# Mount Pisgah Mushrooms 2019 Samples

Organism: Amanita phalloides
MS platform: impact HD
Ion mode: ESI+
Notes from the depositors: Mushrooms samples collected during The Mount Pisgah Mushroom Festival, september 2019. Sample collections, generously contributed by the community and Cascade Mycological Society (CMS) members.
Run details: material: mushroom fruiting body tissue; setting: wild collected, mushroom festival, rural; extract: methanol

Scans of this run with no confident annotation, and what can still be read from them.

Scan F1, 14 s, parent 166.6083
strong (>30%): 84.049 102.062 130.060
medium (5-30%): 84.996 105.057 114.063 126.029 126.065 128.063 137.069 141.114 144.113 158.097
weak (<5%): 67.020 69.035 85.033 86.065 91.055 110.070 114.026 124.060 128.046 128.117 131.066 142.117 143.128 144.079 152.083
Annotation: Formula: undetermined. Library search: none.

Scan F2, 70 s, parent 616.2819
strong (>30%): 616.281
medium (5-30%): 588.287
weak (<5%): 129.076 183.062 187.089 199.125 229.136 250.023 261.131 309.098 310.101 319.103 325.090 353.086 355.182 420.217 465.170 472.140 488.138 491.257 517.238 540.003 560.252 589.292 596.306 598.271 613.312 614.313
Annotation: Losses from the precursor: H2O to 598.271, CO to 588.287. Formula: undetermined. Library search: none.

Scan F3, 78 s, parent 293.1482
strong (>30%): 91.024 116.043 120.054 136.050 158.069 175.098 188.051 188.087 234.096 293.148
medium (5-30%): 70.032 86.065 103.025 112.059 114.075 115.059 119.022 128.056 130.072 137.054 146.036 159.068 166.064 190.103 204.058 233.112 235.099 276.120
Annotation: Losses from the precursor: NH3 to 276.120. Formula: undetermined. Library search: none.

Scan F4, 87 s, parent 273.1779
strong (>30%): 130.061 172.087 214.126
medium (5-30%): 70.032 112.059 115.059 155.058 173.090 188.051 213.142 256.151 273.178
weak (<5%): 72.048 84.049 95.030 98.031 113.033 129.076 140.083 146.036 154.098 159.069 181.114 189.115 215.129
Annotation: Losses from the precursor: NH3 to 256.151. Formula: undetermined. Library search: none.

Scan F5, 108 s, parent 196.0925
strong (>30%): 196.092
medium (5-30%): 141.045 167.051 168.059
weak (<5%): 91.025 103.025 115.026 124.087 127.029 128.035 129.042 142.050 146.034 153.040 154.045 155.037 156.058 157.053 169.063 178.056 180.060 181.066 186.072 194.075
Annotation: Losses from the precursor: C3H6 to 154.045. Formula: undetermined. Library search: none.

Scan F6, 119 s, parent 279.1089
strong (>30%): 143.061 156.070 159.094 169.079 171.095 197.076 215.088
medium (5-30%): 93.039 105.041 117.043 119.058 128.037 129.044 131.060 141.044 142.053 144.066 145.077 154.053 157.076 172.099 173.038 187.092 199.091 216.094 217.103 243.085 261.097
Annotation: Losses from the precursor: H2O to 261.097. Low-mass fragments fit 141.044 C9H5N2+, 131.060 C8H7N2+, 129.044 C8H5N2+. Formula: undetermined. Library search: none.

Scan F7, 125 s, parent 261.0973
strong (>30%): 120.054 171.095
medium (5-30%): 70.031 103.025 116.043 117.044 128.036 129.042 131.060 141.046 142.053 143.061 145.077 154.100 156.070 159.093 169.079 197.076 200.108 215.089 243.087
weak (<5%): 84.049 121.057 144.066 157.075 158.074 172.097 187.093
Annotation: Low-mass fragments fit 143.061 C9H7N2+, 131.060 C8H7N2+. Formula: undetermined. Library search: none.

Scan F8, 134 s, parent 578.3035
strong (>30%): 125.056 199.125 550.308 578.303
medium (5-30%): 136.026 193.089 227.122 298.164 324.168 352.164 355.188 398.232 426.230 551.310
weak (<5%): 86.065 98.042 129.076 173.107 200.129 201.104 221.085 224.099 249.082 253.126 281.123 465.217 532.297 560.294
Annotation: Losses from the precursor: CO to 550.308. Low-mass fragments fit 173.107 C11H13N2+. Formula: undetermined. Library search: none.

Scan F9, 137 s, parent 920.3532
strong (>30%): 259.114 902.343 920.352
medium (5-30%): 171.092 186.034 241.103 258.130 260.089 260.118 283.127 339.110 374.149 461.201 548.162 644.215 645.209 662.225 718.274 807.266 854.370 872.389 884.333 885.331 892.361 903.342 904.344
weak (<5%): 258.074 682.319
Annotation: Losses from the precursor: H2O to 902.343, 2 H2O to 884.333. Low-mass fragments fit 171.092 C11H11N2+. Formula: undetermined. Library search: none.

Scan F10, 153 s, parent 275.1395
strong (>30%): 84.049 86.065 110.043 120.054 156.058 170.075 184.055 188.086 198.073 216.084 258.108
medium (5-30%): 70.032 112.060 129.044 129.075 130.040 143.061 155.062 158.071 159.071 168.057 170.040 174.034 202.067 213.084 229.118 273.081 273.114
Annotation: Formula: undetermined. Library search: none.

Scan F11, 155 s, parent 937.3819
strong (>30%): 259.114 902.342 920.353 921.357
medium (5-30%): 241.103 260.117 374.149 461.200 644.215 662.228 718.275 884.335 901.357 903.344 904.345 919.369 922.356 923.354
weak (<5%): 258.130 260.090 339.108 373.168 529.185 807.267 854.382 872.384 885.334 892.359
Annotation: Losses from the precursor: NH3 to 920.353, H2O to 919.369, H2O + NH3 to 902.342. Formula: undetermined. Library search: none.

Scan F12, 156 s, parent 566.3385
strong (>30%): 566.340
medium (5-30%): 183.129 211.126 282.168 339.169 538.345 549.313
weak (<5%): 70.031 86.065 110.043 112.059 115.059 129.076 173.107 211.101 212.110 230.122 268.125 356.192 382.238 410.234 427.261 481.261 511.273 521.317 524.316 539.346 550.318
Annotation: Losses from the precursor: CH3NO to 521.317. Candidate ion formulas, none certain: C27H54NO7P2+ 0.78. Top candidate: [M+H]+ of C27H53NO7P2. If C27H54NO7P2+: peaks explained: 549.313 C27H51O7P2+, 538.345 C26H54NO6P2+, 521.317 C26H51O6P2+, 481.261 C26H43O4P2+, 382.238 C24H32NO3+, 282.168 C15H24NO4+. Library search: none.

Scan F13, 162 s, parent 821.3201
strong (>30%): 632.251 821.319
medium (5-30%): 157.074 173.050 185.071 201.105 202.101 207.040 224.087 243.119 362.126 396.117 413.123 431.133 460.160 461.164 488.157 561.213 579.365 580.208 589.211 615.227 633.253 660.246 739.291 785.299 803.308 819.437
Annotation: Losses from the precursor: H2O to 803.308, 2 H2O to 785.299. Formula: undetermined. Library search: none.

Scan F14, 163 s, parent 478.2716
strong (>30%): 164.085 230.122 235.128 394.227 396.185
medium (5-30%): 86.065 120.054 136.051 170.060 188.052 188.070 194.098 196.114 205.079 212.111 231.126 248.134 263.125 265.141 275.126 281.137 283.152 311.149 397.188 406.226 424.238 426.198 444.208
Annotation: Losses from the precursor: 3 H2O to 424.238. Formula: undetermined. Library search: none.

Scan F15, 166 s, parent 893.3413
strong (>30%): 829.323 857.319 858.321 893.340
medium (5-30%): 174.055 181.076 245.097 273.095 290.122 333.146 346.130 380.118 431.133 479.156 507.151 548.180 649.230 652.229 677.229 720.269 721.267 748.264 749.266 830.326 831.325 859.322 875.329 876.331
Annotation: Losses from the precursor: H2O to 875.329, 2 H2O to 857.319, CH2O2 + H2O to 829.323. Formula: undetermined. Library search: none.

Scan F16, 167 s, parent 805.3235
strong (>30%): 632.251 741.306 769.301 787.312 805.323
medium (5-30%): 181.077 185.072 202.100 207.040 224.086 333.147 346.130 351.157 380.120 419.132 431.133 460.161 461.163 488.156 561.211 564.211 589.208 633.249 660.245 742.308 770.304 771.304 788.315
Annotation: Losses from the precursor: H2O to 787.312, 2 H2O to 769.301, CH2O2 + H2O to 741.306. Formula: undetermined. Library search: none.

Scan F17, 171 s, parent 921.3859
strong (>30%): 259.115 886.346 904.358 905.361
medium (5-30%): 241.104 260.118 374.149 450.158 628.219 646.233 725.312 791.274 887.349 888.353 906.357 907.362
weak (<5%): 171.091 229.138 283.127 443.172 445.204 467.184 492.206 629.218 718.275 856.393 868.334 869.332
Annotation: Losses from the precursor: NH3 to 904.358, H2O + NH3 to 886.346. Formula: undetermined. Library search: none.

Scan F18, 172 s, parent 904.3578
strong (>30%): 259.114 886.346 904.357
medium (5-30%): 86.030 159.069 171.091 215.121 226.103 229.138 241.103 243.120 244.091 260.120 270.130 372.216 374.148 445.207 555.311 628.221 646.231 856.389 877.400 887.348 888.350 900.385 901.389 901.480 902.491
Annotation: Losses from the precursor: H2O to 886.346. Low-mass fragments fit 171.091 C11H11N2+. Formula: undetermined. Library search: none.

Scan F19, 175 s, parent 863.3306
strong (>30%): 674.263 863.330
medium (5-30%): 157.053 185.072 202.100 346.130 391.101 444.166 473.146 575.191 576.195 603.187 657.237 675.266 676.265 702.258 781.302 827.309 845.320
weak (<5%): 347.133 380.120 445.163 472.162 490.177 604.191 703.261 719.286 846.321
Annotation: Losses from the precursor: H2O to 845.320, 2 H2O to 827.309. Formula: undetermined. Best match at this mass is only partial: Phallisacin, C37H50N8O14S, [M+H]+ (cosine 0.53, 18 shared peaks).
